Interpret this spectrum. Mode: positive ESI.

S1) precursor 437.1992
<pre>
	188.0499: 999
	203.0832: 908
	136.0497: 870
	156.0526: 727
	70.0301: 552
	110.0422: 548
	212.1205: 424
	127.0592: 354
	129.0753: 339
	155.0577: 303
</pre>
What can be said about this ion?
No formula scored well. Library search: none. Elutes at 37 s.

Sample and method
Species: Propionibacterium sp.
Acquired on: impact HD
Study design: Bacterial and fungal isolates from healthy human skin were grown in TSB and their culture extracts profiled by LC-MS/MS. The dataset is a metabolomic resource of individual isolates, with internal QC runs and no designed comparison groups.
Medium: TSB
Extract: SPE HLB, 100% MeOH elution
Material: culture extract of skin isolate
Setting: human skin isolate
Study: Human Skin Microbiome Isolates
Repository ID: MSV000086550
